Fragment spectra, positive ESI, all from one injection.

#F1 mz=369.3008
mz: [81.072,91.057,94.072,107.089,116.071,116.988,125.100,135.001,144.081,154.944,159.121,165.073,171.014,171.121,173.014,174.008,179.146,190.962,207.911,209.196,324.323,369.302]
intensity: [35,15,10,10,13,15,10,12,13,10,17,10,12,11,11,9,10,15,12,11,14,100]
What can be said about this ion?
Unassigned. RT = 217 s

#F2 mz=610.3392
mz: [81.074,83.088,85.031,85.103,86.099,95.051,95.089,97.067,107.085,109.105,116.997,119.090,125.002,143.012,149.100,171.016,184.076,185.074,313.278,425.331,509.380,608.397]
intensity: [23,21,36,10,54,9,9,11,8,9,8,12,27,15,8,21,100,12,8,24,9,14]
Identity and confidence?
A weak lead: PS 22:1;O, C28H52NO11P, [M+H]+. A better scan would help confirm this. RT = 223 s.
Annotated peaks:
  85.103 C6H13+
  95.051 C6H7O+
  107.085 C8H11+
  425.331 C25H45O5+ (loss of C3H8NO6P)

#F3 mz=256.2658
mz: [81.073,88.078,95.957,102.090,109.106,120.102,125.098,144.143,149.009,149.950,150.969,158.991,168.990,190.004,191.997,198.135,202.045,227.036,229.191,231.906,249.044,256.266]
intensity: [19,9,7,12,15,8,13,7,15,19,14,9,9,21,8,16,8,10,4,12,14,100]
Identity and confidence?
Ion formula probably C16H34NO+. A better scan would help confirm this. Much of the strong signal is not assigned to this ion. RT = 220 s

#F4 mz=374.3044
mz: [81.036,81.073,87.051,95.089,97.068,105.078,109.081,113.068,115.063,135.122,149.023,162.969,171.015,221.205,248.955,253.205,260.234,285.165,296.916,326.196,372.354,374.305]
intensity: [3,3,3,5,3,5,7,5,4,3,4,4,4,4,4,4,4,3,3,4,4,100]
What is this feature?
Ion formula probably C22H41NNaO2+. Another ion of the same compound would help confirm this. RT = 211 s

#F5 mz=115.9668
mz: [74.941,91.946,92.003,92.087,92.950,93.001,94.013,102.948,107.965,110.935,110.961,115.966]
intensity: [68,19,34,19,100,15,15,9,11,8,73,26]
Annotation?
Reads as inorganic or metal-containing ion. RT = 218 s

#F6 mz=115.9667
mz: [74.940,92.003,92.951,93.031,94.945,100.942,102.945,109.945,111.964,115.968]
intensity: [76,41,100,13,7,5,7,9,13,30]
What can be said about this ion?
Reads as inorganic or metal-containing ion. RT = 220 s

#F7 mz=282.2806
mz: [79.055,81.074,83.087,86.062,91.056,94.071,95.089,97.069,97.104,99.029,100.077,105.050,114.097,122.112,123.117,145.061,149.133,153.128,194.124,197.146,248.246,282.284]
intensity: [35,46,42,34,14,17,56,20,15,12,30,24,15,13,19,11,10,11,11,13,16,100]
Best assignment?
Not annotated. RT = 218 s

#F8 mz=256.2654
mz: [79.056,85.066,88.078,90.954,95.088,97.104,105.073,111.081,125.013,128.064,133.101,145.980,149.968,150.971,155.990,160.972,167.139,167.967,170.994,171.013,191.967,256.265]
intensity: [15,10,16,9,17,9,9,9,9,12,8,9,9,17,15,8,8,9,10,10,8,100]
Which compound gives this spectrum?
Ion formula probably C16H34NO+. A better scan would help confirm this. RT = 217 s

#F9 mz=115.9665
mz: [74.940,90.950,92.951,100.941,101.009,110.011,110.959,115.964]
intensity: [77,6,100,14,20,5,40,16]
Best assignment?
Reads as inorganic or metal-containing ion. RT = 217 s

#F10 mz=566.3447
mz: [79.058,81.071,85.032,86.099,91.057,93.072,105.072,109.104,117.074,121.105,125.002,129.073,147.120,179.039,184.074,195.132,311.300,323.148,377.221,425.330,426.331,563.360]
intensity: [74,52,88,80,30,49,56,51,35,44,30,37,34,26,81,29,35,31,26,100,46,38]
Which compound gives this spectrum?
Neutral losses: C2H8NO4P to 425.330. RT = 212 s

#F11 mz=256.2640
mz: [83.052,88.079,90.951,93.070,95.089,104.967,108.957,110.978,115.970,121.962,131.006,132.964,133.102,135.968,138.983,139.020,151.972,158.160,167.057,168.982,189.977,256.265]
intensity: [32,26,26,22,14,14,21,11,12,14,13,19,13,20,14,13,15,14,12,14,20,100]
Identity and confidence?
Ion formula probably C16H34NO+. A better scan would help confirm this. Much of the strong signal is not assigned to this ion. RT = 219 s

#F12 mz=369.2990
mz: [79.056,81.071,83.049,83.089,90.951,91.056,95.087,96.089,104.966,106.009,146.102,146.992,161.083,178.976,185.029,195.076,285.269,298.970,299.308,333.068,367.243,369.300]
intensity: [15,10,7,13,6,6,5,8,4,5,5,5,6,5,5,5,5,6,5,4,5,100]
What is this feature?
No confident match or formula. RT = 218 s

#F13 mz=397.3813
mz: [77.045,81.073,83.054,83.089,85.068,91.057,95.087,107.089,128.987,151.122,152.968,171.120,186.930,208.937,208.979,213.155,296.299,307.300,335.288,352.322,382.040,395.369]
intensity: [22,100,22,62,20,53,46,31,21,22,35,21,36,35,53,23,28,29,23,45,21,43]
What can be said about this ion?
Neutral losses: C2H7N to 352.322. RT = 211 s

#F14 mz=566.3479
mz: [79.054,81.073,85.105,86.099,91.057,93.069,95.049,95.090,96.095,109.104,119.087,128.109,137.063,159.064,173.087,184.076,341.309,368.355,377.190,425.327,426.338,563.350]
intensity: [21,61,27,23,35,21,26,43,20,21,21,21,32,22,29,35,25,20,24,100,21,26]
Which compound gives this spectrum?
Neutral losses: C2H8NO4P to 425.327. RT = 216 s

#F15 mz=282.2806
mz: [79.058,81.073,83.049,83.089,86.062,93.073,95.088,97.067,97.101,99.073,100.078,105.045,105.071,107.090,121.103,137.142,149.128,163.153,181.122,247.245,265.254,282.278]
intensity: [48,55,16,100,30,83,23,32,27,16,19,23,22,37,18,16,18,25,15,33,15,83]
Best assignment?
Ion formula probably C18H36NO+. A better scan would help confirm this. Much of the strong signal is not assigned to this ion. RT = 219 s

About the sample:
Listed for the study as a whole: Mus musculus, Leishmania major
Mass spectrometer: maXis
Preparation in this study: Tissue homogenized with a bead in 50% methanol (aqueous), then 3:1 dichloromethane:methanol (organic). Kinetex C8 column, water/acetonitrile with 0.1% formic acid, maXis Impact HD QTOF, positive mode, data-dependent MS/MS.
Study: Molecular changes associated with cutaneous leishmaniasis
